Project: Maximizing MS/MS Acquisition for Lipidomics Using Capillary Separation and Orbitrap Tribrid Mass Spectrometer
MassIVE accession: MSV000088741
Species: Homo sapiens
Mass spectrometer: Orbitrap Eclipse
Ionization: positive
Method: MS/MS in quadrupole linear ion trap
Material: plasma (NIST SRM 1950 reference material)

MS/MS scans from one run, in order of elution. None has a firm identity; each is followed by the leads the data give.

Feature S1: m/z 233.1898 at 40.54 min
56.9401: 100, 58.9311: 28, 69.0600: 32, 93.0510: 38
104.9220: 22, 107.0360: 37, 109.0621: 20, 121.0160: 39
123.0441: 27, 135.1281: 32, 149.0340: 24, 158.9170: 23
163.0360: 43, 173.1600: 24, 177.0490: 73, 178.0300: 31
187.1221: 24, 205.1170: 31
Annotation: Unknown.

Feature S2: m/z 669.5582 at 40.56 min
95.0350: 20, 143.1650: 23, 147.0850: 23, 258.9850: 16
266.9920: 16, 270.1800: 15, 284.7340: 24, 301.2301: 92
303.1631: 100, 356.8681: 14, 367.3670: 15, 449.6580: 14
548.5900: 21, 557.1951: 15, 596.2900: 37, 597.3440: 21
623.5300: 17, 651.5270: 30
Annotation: Composition C45H74NaO2+; not identified further. This scan alone may not settle the call.

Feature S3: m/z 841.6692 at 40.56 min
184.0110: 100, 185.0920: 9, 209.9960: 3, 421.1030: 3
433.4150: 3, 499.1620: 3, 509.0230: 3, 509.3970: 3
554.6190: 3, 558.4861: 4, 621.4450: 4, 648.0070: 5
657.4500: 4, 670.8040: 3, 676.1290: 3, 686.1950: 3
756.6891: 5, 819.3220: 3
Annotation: Ion formula probably C51H94KO6+. Another ion of the same compound would help confirm this. Much of the strong signal is not assigned to this ion.

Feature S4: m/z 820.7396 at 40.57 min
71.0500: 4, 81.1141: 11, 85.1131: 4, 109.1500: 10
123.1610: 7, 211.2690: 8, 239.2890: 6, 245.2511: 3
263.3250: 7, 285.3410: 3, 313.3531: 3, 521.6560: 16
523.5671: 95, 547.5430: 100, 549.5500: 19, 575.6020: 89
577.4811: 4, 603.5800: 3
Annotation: Ion formula probably C51H98NO6+.
Fragment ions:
m/z 547.5430 C37H71O2+
m/z 577.4811 C36H65O5+

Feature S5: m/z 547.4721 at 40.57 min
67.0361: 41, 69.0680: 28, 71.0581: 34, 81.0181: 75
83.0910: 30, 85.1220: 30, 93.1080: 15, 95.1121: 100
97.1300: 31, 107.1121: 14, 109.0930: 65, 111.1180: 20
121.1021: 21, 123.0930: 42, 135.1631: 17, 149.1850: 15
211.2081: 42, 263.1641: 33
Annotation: Composition C35H63O4+; not identified further. This scan alone may not settle the call.

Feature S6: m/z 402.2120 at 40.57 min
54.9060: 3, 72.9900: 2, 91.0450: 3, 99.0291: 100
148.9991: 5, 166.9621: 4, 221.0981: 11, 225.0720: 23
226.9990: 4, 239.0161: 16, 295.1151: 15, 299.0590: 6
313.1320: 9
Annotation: Likely siloxane background ion. This scan alone may not settle the call.

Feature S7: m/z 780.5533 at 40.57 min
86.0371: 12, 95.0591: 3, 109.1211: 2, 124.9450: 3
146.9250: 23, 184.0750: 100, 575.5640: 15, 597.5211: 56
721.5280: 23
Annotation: Probably PC 36:5, C44H78NO8P, as [M+H]+.
Fragment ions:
m/z 184.0750 C12H10NO+
m/z 597.5211 C40H69O3+

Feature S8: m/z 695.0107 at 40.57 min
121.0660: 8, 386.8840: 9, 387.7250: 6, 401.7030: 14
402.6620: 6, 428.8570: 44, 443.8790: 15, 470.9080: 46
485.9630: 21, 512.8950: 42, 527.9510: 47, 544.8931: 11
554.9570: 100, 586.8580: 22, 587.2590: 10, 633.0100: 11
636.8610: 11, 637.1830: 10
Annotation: Likely inorganic or metal-containing ion.

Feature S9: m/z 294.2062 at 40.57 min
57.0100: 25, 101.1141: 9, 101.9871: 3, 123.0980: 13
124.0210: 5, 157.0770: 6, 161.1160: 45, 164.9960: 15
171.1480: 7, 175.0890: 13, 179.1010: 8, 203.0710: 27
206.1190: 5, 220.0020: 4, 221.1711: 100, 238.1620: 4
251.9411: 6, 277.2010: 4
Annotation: Ion formula probably C17H28NO3+. Much of the strong signal is not assigned to this ion.

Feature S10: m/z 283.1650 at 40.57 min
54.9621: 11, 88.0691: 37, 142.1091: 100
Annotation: Ion formula probably C14H23N2O4+. This scan alone may not settle the call.
Candidates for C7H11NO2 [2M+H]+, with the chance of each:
1-morpholin-4-ylprop-2-en-1-one, C=CC(=O)N1CCOCC1, p=0.24
other, p=0.76

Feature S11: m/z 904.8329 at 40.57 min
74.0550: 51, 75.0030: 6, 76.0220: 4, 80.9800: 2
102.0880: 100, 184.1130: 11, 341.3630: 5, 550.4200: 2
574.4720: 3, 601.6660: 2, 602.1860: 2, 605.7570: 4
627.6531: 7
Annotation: Ion formula probably C57H110NO6+.

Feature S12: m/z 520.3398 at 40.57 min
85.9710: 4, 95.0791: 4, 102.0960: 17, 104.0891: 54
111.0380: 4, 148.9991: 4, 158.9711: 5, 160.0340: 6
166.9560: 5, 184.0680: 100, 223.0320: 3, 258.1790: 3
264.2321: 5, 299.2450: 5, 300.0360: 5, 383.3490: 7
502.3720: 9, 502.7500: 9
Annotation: Composition C26H51NO7P+; not identified further. Much of the strong signal is not assigned to this ion.

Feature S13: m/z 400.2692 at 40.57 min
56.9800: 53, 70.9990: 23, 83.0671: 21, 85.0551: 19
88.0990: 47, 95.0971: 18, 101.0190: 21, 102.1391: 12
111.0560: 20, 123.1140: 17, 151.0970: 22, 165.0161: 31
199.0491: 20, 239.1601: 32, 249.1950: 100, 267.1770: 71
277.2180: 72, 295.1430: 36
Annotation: Ion formula probably C21H38NO6+. This scan alone may not settle the call.

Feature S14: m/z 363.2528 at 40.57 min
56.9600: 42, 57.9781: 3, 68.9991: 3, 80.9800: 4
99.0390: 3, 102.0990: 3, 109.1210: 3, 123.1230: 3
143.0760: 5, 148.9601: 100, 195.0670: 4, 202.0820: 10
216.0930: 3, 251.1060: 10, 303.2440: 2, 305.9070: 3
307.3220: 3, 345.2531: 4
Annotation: Ion formula probably C22H35O4+. Much of the strong signal is not assigned to this ion.

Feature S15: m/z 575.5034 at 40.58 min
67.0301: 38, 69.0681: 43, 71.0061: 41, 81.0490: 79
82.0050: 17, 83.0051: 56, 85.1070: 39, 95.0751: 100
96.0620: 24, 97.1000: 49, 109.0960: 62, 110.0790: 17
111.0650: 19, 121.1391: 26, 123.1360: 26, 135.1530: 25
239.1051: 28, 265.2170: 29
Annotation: Composition C37H67O4+; not identified further. This scan alone may not settle the call. Much of the strong signal is not assigned to this ion.

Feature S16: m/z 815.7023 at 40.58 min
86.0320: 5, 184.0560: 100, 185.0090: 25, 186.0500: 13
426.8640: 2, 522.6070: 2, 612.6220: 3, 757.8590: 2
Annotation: Ion formula probably C47H96N2O6P+. This scan alone may not settle the call. Much of the strong signal is not assigned to this ion.

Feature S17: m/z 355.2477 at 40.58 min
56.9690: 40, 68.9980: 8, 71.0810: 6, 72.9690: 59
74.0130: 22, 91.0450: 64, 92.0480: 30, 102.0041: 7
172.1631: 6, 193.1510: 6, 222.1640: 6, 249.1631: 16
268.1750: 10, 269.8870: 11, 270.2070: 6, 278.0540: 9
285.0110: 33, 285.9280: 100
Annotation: Likely siloxane background ion. This scan alone may not settle the call.

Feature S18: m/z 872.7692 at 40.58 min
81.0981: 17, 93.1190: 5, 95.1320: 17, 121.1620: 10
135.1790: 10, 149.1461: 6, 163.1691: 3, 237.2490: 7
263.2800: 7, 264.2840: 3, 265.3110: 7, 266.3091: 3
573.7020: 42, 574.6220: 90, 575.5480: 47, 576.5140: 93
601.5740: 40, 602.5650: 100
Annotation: Ion formula probably C55H102NO6+.

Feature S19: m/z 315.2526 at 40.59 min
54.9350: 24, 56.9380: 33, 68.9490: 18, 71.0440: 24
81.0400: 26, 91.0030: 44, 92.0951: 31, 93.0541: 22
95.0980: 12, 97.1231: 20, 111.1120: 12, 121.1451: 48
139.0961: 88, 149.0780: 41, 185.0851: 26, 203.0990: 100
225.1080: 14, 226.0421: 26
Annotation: Ion formula probably C18H35O4+. This scan alone may not settle the call. Much of the strong signal is not assigned to this ion.

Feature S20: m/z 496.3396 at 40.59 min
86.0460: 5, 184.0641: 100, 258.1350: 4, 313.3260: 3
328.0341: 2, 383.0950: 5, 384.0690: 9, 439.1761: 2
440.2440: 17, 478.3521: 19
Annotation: Composition C24H51NO7P+; not identified further. Likely class: Glycerophospholipids. This scan alone may not settle the call.

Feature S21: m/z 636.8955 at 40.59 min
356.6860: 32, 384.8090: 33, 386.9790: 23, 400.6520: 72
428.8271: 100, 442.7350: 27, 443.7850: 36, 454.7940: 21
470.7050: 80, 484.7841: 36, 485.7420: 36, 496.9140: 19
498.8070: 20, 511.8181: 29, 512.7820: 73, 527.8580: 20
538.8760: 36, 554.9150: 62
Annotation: Likely inorganic or metal-containing ion.

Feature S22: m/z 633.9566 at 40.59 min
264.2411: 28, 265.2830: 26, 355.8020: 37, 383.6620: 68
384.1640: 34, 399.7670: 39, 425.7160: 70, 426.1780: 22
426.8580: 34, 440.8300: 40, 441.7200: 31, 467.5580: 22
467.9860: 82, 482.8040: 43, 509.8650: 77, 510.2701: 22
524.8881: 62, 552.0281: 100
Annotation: Likely inorganic or metal-containing ion.

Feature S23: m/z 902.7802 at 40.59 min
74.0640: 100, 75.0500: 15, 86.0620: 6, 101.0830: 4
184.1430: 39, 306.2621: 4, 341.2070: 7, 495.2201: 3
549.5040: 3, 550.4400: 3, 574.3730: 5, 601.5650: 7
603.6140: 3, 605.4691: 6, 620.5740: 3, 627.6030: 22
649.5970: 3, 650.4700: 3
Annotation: Ion formula probably C56H104NO7+. Another ion of the same compound would help confirm this. Much of the strong signal is not assigned to this ion.

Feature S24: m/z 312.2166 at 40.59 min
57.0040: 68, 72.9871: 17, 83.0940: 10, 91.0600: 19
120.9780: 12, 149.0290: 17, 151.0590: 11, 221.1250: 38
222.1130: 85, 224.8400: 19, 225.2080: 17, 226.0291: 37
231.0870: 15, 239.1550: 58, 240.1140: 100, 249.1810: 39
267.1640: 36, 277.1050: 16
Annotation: Ion formula probably C17H30NO4+. Another ion of the same compound would help confirm this. Much of the strong signal is not assigned to this ion.

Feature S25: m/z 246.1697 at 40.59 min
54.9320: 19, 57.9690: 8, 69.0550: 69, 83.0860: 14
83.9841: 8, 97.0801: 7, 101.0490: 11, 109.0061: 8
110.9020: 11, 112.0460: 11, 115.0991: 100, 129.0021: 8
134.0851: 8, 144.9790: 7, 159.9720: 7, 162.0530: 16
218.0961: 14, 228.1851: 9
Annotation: Ion formula probably C12H24NO4+.
